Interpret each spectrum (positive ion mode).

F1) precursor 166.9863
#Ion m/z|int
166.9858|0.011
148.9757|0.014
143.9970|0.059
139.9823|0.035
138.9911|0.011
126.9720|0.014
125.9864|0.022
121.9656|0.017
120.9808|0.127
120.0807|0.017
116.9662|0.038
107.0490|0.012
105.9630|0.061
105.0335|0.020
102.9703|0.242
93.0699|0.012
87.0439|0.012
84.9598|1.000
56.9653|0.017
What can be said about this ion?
Reads as inorganic or metal-containing ion. Estimated probability 0.80. Eluted at 110 s.

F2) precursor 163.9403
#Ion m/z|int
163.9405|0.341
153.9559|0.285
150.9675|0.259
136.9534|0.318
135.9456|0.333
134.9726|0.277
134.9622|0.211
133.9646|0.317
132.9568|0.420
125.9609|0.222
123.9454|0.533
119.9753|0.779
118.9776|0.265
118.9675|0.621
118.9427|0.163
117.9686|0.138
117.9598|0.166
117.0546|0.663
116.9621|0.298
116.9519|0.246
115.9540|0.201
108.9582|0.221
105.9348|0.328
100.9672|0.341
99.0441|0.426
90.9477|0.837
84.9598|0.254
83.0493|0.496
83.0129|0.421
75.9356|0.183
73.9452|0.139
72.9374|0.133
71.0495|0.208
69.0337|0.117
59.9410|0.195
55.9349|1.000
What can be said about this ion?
Probably not a sample metabolite as such: iron adduct ion, FeC2H4O5+. Estimated probability 0.93. Eluted at 106 s.

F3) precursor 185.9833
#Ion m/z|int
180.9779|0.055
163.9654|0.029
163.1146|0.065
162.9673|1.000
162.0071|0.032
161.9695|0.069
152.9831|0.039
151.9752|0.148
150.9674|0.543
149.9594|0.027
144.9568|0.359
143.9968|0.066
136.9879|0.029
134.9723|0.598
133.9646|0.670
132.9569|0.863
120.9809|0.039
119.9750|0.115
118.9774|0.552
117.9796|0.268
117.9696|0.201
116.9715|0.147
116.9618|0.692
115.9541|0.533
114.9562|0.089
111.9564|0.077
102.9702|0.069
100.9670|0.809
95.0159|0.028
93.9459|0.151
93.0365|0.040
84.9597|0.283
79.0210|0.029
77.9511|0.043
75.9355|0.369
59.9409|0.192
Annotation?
Reads as inorganic or metal-containing ion. Estimated probability 0.80. Eluted at 119 s.

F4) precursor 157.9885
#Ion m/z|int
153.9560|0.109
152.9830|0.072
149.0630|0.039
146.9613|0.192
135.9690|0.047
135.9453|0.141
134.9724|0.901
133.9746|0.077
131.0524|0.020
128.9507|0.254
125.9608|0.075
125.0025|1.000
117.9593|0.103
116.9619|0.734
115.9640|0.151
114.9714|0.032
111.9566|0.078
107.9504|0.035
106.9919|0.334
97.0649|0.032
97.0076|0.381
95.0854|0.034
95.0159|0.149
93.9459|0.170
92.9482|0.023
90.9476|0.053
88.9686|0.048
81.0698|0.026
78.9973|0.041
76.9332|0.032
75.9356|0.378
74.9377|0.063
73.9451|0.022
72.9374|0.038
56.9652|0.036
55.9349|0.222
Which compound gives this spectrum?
Reads as inorganic or metal-containing ion. Estimated probability 0.80. Eluted at 118 s.

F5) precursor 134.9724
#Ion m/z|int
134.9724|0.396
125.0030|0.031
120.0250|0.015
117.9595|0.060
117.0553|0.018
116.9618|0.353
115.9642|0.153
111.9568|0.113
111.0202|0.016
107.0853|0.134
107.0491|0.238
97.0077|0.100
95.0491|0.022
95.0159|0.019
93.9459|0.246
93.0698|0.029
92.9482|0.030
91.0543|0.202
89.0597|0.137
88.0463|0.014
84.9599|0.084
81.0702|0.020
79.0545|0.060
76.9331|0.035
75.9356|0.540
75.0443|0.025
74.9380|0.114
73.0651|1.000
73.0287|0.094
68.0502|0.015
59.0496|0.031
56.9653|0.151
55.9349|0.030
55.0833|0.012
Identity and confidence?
Reads as inorganic or metal-containing ion. Estimated probability 0.80. Eluted at 113 s.

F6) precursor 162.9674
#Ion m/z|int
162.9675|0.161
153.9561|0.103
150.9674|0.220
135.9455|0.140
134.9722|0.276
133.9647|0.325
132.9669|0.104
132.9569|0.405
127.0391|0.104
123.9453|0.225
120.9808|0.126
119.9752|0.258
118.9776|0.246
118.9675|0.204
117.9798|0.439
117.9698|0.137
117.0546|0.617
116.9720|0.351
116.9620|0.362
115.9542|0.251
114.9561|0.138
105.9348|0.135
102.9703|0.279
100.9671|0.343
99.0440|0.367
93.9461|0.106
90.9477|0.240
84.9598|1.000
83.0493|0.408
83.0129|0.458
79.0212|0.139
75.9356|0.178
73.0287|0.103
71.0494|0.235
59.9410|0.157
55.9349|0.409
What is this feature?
Reads as inorganic or metal-containing ion. Estimated probability 0.65. Eluted at 106 s.

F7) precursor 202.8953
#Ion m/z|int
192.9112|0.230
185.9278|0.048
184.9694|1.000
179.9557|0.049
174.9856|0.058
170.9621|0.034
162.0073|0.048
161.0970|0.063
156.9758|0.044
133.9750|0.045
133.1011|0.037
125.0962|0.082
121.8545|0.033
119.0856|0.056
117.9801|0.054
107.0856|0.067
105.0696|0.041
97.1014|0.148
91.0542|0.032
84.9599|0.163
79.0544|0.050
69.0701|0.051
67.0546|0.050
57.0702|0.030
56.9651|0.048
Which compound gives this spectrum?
Unassigned. Eluted at 93 s.

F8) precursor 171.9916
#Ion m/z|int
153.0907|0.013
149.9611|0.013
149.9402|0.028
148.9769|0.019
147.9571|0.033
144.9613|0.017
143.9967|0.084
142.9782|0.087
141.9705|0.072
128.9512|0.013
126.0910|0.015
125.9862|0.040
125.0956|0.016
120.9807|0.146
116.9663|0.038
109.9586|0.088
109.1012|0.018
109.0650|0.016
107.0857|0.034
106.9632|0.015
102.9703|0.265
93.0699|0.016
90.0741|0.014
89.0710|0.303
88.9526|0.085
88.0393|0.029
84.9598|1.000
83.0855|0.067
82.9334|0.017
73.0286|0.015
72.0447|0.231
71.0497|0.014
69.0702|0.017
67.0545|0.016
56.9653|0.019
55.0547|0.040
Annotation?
Reads as inorganic or metal-containing ion. Estimated probability 0.80. Eluted at 100 s.

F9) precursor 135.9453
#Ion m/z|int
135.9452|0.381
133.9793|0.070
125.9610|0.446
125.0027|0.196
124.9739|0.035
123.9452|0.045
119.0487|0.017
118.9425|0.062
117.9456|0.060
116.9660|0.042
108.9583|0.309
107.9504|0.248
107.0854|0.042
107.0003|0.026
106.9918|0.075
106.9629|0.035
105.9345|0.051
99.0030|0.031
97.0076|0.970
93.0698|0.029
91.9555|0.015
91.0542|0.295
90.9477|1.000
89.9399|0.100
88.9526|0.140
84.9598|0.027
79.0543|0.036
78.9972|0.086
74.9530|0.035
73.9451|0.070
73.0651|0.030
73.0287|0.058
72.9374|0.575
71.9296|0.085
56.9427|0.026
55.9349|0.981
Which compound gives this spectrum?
Reads as inorganic or metal-containing ion. Estimated probability 0.80. Eluted at 105 s.

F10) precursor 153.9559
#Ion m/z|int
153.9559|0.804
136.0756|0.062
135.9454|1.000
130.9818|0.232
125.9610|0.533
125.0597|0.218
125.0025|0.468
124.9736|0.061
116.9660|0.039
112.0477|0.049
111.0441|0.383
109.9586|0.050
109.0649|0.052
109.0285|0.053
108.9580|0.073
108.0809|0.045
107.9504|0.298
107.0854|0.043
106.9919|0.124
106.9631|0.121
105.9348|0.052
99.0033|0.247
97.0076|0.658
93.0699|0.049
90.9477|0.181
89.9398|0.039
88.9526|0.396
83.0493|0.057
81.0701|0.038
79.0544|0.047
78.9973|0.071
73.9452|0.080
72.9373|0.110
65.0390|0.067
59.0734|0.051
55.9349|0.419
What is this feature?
Reads as inorganic or metal-containing ion. Estimated probability 0.80. Eluted at 92 s.

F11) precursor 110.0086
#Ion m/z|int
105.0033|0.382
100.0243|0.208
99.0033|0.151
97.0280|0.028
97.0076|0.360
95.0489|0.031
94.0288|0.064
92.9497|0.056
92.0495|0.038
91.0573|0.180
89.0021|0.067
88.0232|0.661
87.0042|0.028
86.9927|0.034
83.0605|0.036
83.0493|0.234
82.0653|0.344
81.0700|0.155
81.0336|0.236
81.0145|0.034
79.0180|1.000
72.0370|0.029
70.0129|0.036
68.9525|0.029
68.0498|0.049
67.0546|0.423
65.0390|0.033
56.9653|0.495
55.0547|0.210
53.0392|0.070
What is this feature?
No confident match or formula. Eluted at 109 s.

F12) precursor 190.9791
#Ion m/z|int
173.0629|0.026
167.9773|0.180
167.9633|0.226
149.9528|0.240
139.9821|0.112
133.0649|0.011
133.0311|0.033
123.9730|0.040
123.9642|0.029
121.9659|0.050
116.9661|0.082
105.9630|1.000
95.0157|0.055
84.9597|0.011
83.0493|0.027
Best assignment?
Reads as inorganic or metal-containing ion. Estimated probability 0.80. Eluted at 118 s.

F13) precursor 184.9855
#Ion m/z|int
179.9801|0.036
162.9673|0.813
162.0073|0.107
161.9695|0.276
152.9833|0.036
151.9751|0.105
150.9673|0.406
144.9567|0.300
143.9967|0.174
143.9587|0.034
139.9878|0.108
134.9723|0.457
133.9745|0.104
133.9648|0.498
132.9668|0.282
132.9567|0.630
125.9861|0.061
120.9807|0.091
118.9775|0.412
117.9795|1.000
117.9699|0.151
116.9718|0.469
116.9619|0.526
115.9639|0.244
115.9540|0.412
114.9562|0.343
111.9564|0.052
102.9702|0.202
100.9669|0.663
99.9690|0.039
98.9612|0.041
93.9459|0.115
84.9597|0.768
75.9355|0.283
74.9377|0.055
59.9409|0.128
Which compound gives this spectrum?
Reads as inorganic or metal-containing ion. Estimated probability 0.80. Eluted at 120 s.

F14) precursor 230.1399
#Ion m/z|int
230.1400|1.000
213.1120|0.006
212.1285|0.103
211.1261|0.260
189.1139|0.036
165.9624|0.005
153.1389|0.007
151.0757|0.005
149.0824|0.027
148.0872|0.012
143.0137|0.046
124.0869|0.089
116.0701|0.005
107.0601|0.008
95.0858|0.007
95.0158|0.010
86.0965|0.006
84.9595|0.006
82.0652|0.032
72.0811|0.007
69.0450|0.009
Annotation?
Best ion formula, uncertain: C12H16N5+. This spectrum alone may not be enough to confirm it. Eluted at 116 s.

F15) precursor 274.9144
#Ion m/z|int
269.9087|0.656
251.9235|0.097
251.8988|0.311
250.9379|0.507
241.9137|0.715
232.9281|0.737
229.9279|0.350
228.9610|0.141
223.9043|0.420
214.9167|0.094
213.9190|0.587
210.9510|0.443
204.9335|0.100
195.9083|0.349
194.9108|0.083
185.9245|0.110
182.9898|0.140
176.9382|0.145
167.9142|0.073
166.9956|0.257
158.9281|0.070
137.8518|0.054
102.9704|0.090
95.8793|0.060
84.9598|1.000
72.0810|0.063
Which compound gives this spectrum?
Reads as inorganic or metal-containing ion. Estimated probability 0.80. Eluted at 118 s.

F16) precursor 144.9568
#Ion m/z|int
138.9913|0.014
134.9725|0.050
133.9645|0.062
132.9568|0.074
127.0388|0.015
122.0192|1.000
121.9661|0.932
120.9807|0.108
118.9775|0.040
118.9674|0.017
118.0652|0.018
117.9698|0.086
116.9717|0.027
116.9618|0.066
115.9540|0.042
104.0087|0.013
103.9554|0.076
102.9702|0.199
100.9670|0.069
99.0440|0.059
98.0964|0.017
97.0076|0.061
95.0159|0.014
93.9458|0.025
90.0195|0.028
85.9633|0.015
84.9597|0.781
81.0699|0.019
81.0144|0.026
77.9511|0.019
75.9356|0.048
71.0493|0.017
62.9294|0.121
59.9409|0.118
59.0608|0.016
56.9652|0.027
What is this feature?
Reads as inorganic or metal-containing ion. Estimated probability 0.80. Eluted at 117 s.
